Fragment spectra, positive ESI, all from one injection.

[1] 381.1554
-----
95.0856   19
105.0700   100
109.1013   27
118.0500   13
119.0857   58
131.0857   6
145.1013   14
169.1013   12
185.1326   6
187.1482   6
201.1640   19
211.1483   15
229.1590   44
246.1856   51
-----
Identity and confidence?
Likely formula C19H24O8 ([M+H]+, ion C19H25O8+). Estimated probability 0.88. RT = 5.4 min.
Peak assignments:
  229.1590 C16H21O+
  211.1483 C16H19+
  201.1640 C15H21+
  187.1482 C14H19+
  185.1326 C14H17+
  169.1013 C13H13+
  145.1013 C11H13+
  131.0857 C10H11+
  119.0857 C9H11+
  109.1013 C8H13+
  105.0700 C8H9+
  95.0856 C7H11+

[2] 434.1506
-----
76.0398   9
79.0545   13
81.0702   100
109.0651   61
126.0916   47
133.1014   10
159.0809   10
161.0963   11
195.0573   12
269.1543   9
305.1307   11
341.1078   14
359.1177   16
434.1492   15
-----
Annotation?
Precursor loses C2H5NO2 to 359.1177. Low-mass fragments fit 133.1014 C10H13+, 126.0916 C7H12NO+, 109.0651 C7H9O+, 81.0702 C6H9+, 79.0545 C6H7+, 76.0398 C2H6NO2+. RT = 7.5 min

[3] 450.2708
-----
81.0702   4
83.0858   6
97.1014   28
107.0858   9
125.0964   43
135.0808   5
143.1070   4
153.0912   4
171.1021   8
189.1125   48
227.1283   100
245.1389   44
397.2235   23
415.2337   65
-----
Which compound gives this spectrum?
Tentative composition C21H40NO9+. RT = 8.0 min.
Peak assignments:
  415.2337 C21H35O8+ loss of H2O + NH3
  397.2235 C21H33O7+ loss of 2 H2O + NH3
  245.1389 C12H21O5+
  227.1283 C12H19O4+
  189.1125 C9H17O4+
  171.1021 C9H15O3+
  153.0912 C9H13O2+
  135.0808 C9H11O+
  125.0964 C8H13O+
  107.0858 C8H11+
  97.1014 C7H13+
  83.0858 C6H11+

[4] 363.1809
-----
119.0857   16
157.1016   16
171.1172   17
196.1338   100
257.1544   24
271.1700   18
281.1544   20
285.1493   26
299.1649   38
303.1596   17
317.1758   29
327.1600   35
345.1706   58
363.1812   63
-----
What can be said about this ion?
Likely formula C20H26O6 ([M+H]+, ion C20H27O6+). Estimated probability 0.89. RT = 6.9 min.
Peak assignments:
  363.1812 precursor
  345.1706 C20H25O5+ loss of H2O
  327.1600 C20H23O4+ loss of 2 H2O
  317.1758 C19H25O4+ loss of CH2O2
  303.1596 C18H23O4+ loss of C2H4O2
  299.1649 C19H23O3+ loss of CH2O2 + H2O
  285.1493 C18H21O3+ loss of C2H6O3
  281.1544 C19H21O2+ loss of CH6O4
  271.1700 C18H23O2+ loss of C2H4O4
  257.1544 C17H21O2+
  171.1172 C13H15+
  157.1016 C12H13+
  119.0857 C9H11+

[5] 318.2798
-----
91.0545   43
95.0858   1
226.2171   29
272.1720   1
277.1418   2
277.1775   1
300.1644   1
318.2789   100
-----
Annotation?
Likely formula C21H36NO ([M]+, ion C21H36NO+). Class: Benzene and substituted derivatives. Estimated probability 0.84. RT = 8.2 min.
Chance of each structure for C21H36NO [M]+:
  18% CCCCCCC(=O)CCCCC[N+](C)(C)Cc1ccccc1 (in silico)
  82% something else
Peak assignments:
  318.2789 precursor
  226.2171 C14H28NO+ loss of C7H8
  91.0545 C7H7+

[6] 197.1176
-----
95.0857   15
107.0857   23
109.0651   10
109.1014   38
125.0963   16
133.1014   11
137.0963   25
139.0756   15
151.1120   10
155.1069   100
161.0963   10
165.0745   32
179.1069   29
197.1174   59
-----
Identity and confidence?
Tentatively Loliolide, CC1(C)CC(O)CC2(C)OC(=O)C=C12 (C11H16O3, [M+H]+). Estimated probability 0.54. RT = 5.3 min.
Chance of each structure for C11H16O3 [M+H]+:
  54% Loliolide, CC1(C)CC(O)CC2(C)OC(=O)C=C12
  3% 2-acetyl-4,4,6-trimethylcyclohexane-1,3-dione, CC(=O)C1C(=O)C(C)CC(C)(C)C1=O
  43% something else
Peak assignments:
  197.1174 precursor
  179.1069 C11H15O2+ loss of H2O
  161.0963 C11H13O+ loss of 2 H2O
  155.1069 C9H15O2+ loss of C2H2O
  151.1120 C10H15O+ loss of CH2O2
  139.0756 C8H11O2+ loss of C3H6O
  137.0963 C9H13O+ loss of C2H4O2
  133.1014 C10H13+ loss of CH2O2 + H2O
  125.0963 C8H13O+ loss of C3H4O2
  109.1014 C8H13+ loss of C3H4O3
  109.0651 C7H9O+ loss of C4H8O2
  107.0857 C8H11+ loss of C3H6O3
  95.0857 C7H11+

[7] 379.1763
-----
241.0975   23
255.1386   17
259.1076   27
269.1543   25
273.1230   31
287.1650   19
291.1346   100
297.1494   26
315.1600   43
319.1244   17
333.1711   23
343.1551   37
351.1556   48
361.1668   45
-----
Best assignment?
Likely formula C20H26O7 ([M+H]+, ion C20H27O7+). Estimated probability 0.87. RT = 6.0 min.
Peak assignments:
  343.1551 C20H23O5+ loss of 2 H2O
  333.1711 C19H25O5+ loss of CH2O2
  315.1600 C19H23O4+ loss of CH2O2 + H2O
  297.1494 C19H21O3+ loss of CH6O4
  287.1650 C18H23O3+ loss of C2H4O4
  269.1543 C18H21O2+
  255.1386 C17H19O2+

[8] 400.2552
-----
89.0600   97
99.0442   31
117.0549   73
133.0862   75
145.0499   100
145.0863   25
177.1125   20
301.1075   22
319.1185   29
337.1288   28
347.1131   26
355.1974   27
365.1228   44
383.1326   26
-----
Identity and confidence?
[M+NH4]+ of C17H34O9; a weak lead is CCOC(=O)CCOCCOCCOCCOCCOCCOCCO or something close to it. Estimated probability 0.51. RT = 4.0 min.
Chance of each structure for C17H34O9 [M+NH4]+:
  39% CCOC(=O)CCOCCOCCOCCOCCOCCOCCO
  61% something else
Peak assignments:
  355.1974 C15H31O9+ loss of C2H7N
  177.1125 C8H17O4+
  145.0863 C7H13O3+
  145.0499 C6H9O4+
  133.0862 C6H13O3+
  117.0549 C5H9O3+
  99.0442 C5H7O2+
  89.0600 C4H9O2+

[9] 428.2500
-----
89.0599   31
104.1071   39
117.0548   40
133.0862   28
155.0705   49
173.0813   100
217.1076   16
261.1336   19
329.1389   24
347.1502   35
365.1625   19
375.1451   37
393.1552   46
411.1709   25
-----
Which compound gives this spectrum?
Composition C18H38NO10+; not identified further. A better scan would help confirm this. RT = 4.8 min

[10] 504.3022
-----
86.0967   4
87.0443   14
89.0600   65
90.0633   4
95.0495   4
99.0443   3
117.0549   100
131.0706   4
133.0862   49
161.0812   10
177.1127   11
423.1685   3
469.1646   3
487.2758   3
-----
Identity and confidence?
[M+NH4]+ of C21H42O12, probably COC(=O)COCCOCCOCCOCCOCCOCCOCCOCCOCCO. Class: Carboxylic acids and derivatives. Estimated probability 0.76. RT = 4.8 min.
Chance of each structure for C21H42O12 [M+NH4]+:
  76% COC(=O)COCCOCCOCCOCCOCCOCCOCCOCCOCCO
  24% something else
Peak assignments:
  177.1127 C8H17O4+ (piece *CCOCCOCCOCCO)
  161.0812 C7H13O4+
  133.0862 C6H13O3+ (piece *CCOCCOCCO)
  131.0706 C6H11O3+
  117.0549 C5H9O3+
  89.0600 C4H9O2+ (piece *CCOCCO)
  87.0443 C4H7O2+

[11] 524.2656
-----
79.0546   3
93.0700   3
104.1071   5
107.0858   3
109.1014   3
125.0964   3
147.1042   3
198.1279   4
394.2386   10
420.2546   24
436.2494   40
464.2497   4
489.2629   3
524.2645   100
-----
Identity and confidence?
Formula candidates: C30H38NO7+ (88% of fragment height). Under C30H38NO7+: peaks explained: 436.2494 C27H34NO4+, 420.2546 C27H34NO3+, 394.2386 C25H32NO3+, 198.1279 C14H16N+, 125.0964 C8H13O+, 109.1014 C8H13+, 107.0858 C8H11+, 104.1071 C5H14NO+, 93.0700 C7H9+, 79.0546 C6H7+. RT = 8.3 min

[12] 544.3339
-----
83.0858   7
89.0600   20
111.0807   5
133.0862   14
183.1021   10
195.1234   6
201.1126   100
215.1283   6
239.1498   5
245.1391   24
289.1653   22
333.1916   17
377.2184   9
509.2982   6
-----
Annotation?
Tentatively O=C(CCCCCCC(=O)OCCOCCOCCOCCO)OCCOCCOCCOCCO (C24H46O12, [M+NH4]+). Class: Fatty Acyls. Estimated probability 0.61. RT = 6.2 min.
Chance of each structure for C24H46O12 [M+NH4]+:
  61% O=C(CCCCCCC(=O)OCCOCCOCCOCCO)OCCOCCOCCOCCO
  39% something else
Peak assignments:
  509.2982 C24H45O11+ loss of H2O + NH3
  289.1653 C14H25O6+
  245.1391 C12H21O5+
  239.1498 C10H23O6+
  215.1283 C11H19O4+
  201.1126 C10H17O4+
  195.1234 C8H19O5+
  183.1021 C10H15O3+
  133.0862 C6H13O3+
  111.0807 C7H11O+
  89.0600 C4H9O2+
  83.0858 C6H11+

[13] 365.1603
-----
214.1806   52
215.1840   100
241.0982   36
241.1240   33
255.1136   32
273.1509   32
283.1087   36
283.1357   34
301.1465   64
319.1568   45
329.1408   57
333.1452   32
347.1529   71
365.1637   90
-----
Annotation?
Likely formula C19H24O7 ([M+H]+, ion C19H25O7+). RT = 5.4 min

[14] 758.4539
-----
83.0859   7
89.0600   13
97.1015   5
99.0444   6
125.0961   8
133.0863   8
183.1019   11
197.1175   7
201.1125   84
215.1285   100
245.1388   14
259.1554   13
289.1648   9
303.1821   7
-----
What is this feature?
Likely formula C35H64O16 ([M+NH4]+, ion C35H68NO16+). Class: Carboxylic acids and derivatives. Estimated probability 0.87. RT = 8.5 min.
Chance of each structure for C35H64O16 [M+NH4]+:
  15% O=C(O)CCCCCCCC(=O)OCCOCCOCCOCCOCCOCCOCCOCCOCCOC(=O)CCCCCCC(=O)O (in silico)
  85% something else
Peak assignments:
  289.1648 C14H25O6+
  259.1554 C13H23O5+
  245.1388 C12H21O5+
  215.1285 C11H19O4+
  201.1125 C10H17O4+
  197.1175 C11H17O3+
  183.1019 C10H15O3+
  133.0863 C6H13O3+
  125.0961 C8H13O+
  99.0444 C5H7O2+
  97.1015 C7H13+
  89.0600 C4H9O2+
  83.0859 C6H11+

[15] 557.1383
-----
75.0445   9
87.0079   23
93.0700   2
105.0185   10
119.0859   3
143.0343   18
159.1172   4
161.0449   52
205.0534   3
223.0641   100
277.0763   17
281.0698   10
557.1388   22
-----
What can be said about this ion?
Low-mass fragments fit 161.0449 C6H9O5+, 143.0343 C6H7O4+, 105.0185 C3H5O4+, 87.0079 C3H3O3+, 75.0445 C3H7O2+. Formula candidates: C19H30N2O15P+ (100% of fragment height). RT = 8.0 min

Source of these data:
Source given for the study: environmental samples
Acquired on: Q Exactive
Study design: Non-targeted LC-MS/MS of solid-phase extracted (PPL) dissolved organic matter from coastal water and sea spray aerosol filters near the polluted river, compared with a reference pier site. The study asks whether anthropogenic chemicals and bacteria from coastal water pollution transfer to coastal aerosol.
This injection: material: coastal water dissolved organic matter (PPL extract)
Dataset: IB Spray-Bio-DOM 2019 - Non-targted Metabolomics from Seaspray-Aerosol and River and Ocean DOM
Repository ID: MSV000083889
